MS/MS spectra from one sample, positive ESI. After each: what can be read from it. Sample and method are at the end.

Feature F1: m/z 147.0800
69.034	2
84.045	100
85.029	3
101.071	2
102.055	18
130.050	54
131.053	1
No annotation. Elutes at 1.7 min.

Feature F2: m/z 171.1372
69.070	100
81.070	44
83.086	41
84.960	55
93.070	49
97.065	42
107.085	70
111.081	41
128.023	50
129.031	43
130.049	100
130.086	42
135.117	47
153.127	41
Neutral losses: H2O to 153.127, 2 H2O to 135.117. By mass alone: 153.127 C10H17O+, 111.081 C7H11O+, 97.065 C6H9O+, 83.086 C6H11+, 81.070 C6H9+, 69.070 C5H9+. Elutes at 1.7 min.

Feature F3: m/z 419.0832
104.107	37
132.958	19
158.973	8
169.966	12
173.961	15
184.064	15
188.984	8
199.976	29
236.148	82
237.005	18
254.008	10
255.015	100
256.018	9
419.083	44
By mass alone: 104.107 C5H14NO+. Tentative formulas, best first: C12H20N4NaO9S+ (94% of fragment height). Elutes at 1.7 min.

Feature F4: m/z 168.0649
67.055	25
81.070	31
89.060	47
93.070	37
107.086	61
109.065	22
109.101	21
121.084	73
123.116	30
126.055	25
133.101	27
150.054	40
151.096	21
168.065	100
C8H10NO3+; most likely C8H9NO3 as [M+H]+. No structure assigned. Elutes at 1.7 min.

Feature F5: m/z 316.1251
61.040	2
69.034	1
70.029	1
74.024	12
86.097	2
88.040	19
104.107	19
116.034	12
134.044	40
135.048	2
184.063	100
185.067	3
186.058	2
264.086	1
By mass alone: 116.034 C4H6NO3+, 104.107 C5H14NO+, 88.040 C3H6NO2+, 74.024 C2H4NO2+. Elutes at 1.7 min.

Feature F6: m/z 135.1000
57.034	4
59.050	5 [C3H7O+]
69.034	7 [C4H5O+]
73.065	100 [C4H9O+]
74.024	7
75.028	7
89.043	5
89.060	20 [C4H9O2+]
91.055	8
95.049	4
107.049	5
107.086	4
119.049	5
121.088	6
C6H15O3+; most likely C6H14O3 as [M+H]+. No structure assigned. Likely class: Organooxygen compounds. Elutes at 1.8 min.
Chance of each structure for C6H14O3 [M+H]+: 2-(2-Ethoxyethoxy)ethanol, CCOCCOCCO 33%; other 67%

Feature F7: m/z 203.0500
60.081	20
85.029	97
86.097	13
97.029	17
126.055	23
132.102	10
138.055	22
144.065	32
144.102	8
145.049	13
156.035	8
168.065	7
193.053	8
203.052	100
By mass alone: 144.065 C6H10NO3+, 126.055 C6H8NO2+, 97.029 C5H5O2+, 85.029 C4H5O2+, 60.081 C3H10N+. Elutes at 1.8 min.

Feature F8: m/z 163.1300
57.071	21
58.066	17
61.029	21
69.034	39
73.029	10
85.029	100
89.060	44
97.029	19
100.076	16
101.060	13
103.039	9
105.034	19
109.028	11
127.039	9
By mass alone: 89.060 C4H9O2+. Elutes at 1.8 min.

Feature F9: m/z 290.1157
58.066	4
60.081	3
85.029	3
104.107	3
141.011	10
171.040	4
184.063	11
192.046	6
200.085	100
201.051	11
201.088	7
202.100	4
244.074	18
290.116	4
Neutral losses: C2H6O to 244.074. Tentative formulas, best first: C11H20N3O4S+ (65% of fragment height). Elutes at 1.8 min.

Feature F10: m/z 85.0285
55.018	4 [C3H3O+]
56.050	1
56.965	2
57.034	14 [C3H5O+]
57.058	1
67.017	1 [C4H3O+]
67.055	1
69.070	3
71.073	1
85.029	100 [precursor]
Tentative composition C4H5O2+. Possibly formed in the source. Elutes at 1.8 min.

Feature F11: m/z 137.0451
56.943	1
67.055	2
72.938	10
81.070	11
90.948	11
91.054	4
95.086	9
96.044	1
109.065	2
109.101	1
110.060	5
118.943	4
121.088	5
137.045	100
Composition C5H5N4O+; not identified further. Elutes at 1.8 min.

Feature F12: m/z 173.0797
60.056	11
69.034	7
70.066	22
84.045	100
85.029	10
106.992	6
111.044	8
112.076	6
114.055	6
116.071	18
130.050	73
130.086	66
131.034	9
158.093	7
By mass alone: 130.050 C5H8NO3+, 116.071 C5H10NO2+, 114.055 C5H8NO2+, 112.076 C6H10NO+, 111.044 C6H7O2+, 85.029 C4H5O2+, 70.066 C4H8N+, 69.034 C4H5O+. Elutes at 1.8 min.

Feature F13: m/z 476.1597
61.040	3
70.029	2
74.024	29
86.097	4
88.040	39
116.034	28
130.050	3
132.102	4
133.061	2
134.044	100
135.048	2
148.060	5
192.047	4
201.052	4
By mass alone: 116.034 C4H6NO3+, 88.040 C3H6NO2+, 74.024 C2H4NO2+. Elutes at 1.8 min.

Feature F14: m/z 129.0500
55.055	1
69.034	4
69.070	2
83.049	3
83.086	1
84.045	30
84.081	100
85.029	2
Unknown. Elutes at 1.8 min.

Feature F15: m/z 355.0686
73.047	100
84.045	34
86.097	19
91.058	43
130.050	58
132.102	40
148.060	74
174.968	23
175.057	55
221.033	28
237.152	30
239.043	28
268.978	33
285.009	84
By mass alone: 132.102 C6H14NO2+, 130.050 C5H8NO3+, 86.097 C5H12N+, 84.045 C4H6NO+. Elutes at 1.8 min.

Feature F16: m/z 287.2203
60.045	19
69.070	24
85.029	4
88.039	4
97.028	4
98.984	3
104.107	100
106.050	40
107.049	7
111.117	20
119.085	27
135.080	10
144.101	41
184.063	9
Composition C16H31O4+; not identified further. A better scan would help confirm this. Much of the strong signal is not assigned to this ion. Elutes at 1.9 min.

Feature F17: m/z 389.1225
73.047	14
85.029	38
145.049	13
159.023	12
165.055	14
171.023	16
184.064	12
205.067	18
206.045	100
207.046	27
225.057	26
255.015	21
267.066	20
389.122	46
By mass alone: 145.049 C6H9O4+, 85.029 C4H5O2+. Elutes at 1.9 min.

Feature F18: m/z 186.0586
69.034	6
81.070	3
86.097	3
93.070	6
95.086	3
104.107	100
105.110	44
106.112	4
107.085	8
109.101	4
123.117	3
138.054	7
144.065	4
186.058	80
By mass alone: 107.085 C8H11+, 93.070 C7H9+, 69.034 C4H5O+. Elutes at 1.9 min.

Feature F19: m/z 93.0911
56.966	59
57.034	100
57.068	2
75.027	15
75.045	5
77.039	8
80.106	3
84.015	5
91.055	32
Unknown. Elutes at 1.9 min.

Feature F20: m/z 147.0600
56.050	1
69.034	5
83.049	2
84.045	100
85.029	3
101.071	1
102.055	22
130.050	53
By mass alone: 84.045 C4H6NO+. Elutes at 1.9 min.

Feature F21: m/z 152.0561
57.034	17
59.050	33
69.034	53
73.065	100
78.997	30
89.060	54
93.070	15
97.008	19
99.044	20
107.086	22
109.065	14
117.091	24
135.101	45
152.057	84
Tentative composition C5H6N5O+. Much of the strong signal is not assigned to this ion. Elutes at 1.9 min.

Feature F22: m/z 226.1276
61.029	15 [C2H5O2+]
69.034	17 [C4H5O+]
73.029	6 [C3H5O2+]
81.034	5 [C5H5O+]
85.029	100 [C4H5O2+]
87.044	4
91.039	11 [C3H7O3+]
96.045	4
97.029	28 [C5H5O2+]
99.044	6 [C5H7O2+]
109.028	10 [C6H5O2+]
127.039	30 [C6H7O3+]
145.049	25 [C6H9O4+]
163.060	5 [C6H11O5+]
[M+NH4]+ of C8H16O6; a weak lead is Eleutheroside C, CCOC1OC(CO)C(O)C(O)C1O or something close to it. Likely class: Organooxygen compounds. Elutes at 1.9 min.
Chance of each structure for C8H16O6 [M+NH4]+: Eleutheroside C, CCOC1OC(CO)C(O)C(O)C1O 63%; 5-ethoxy-2-(hydroxymethyl)oxane-3,4,5-triol, CCOC1(O)COC(CO)C(O)C1O 5%; other 32%

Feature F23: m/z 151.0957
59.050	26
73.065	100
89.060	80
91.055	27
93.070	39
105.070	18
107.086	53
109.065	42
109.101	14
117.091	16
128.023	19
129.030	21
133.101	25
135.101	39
C6H15O4+; most likely C6H14O4 as [M+H]+. No structure assigned. Much of the strong signal is not assigned to this ion. Elutes at 1.9 min.

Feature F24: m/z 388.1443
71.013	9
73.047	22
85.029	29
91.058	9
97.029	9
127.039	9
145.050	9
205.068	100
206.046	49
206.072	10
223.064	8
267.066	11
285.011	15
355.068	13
Tentative composition C13H26NO12+. A better scan would help confirm this. Much of the strong signal is not assigned to this ion. Elutes at 2.0 min.

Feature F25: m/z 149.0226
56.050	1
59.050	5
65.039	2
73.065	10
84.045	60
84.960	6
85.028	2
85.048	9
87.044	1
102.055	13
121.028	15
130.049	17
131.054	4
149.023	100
Tentative composition C8H5O3+. Elutes at 2.0 min.

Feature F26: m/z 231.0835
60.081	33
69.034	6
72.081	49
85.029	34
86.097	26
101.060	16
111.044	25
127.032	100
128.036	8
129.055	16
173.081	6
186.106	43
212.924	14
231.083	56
By mass alone: 101.060 C5H9O2+, 69.034 C4H5O+. Elutes at 2.0 min.

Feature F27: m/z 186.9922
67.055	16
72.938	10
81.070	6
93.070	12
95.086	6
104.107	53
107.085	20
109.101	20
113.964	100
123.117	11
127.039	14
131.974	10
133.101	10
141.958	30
Reads as inorganic or metal-containing ion. Elutes at 2.1 min.

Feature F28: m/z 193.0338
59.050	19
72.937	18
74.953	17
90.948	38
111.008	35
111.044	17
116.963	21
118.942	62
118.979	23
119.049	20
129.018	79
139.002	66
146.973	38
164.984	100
C6H9O7+; most likely C6H8O7 as [M+H]+. No structure assigned. Much of the strong signal is not assigned to this ion. Elutes at 2.1 min.

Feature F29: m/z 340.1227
69.034	6 [C4H5O+]
71.013	6 [C3H3O2+]
84.045	20
85.029	10 [C4H5O2+]
118.086	100
130.050	13
131.045	19
141.018	6 [C6H5O4+]
148.060	9
181.060	6
225.039	12 [C10H9O6+]
245.885	5
257.911	5
315.885	5
Tentative composition C12H22NO10+. A better scan would help confirm this. Elutes at 2.1 min.

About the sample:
Listed for the study as a whole: Bacteria, Fungi
Instrument: Q Exactive Plus
Preparation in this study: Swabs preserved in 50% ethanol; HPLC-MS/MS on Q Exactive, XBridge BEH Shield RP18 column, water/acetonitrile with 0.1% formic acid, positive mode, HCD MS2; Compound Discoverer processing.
Material: building material coupon swab
Setting: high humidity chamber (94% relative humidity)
Study: Microbial and metabolic succession on common building materials under high humidity conditions
Keywords: metabolomics, built environment
Accession: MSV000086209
